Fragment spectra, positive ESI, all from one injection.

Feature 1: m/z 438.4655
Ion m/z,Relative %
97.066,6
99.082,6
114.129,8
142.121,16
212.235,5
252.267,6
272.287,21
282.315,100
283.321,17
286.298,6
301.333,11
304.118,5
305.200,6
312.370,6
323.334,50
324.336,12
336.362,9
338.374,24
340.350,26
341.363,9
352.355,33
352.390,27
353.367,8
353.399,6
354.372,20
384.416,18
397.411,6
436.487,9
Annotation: Best ion formula, uncertain: C29H60NO+. tR 10.5 min.

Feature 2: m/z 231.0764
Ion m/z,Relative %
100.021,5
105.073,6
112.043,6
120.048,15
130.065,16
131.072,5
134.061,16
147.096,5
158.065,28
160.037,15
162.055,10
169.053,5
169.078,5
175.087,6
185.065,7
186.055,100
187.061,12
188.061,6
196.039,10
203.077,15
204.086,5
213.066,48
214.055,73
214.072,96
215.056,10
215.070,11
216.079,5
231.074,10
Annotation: Best ion formula, uncertain: C12H11N2O3+. The call may need more than this one scan. tR 3.4 min.

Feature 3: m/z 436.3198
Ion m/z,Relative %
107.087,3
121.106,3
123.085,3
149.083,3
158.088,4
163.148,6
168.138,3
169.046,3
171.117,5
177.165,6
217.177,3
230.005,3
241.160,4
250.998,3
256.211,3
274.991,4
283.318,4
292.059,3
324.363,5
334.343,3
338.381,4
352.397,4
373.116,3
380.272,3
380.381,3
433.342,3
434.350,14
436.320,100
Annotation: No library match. Formula: undetermined. By mass alone: 163.148 C12H19+, 107.087 C8H11+. tR 8.8 min.

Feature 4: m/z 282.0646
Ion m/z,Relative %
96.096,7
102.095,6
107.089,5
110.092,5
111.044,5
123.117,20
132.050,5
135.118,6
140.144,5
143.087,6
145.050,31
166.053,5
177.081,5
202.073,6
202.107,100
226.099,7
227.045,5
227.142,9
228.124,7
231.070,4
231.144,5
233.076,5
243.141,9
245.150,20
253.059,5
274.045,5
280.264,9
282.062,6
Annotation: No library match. Formula: undetermined. tR 3.9 min.

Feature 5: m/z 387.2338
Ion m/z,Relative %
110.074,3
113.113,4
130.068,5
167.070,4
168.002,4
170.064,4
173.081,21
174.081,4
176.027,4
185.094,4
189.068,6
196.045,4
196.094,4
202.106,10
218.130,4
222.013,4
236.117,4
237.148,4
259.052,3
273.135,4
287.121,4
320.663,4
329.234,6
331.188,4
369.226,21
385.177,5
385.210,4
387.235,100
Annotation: Best ion formula, uncertain: C18H36NaO7+. A better scan would help confirm this. tR 3.7 min.

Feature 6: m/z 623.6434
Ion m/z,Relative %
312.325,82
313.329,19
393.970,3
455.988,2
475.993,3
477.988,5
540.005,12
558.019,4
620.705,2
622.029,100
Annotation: Best ion formula, uncertain: C40H83N2O2+. Some main peaks are unassigned, so the spectrum may be mixed. tR 8.6 min.

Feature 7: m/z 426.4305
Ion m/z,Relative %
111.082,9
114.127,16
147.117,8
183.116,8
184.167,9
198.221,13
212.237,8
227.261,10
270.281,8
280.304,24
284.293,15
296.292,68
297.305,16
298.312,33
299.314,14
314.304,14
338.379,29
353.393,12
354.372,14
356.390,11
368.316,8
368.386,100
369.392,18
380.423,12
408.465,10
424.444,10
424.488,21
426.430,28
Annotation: Best ion formula, uncertain: C27H56NO2+. A better scan would help confirm this. tR 9.7 min.

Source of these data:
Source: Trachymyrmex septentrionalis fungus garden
MS platform: maXis
Method: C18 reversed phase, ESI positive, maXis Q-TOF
Material: fungus garden
Extract: dichloromethane:methanol 2:1
Project: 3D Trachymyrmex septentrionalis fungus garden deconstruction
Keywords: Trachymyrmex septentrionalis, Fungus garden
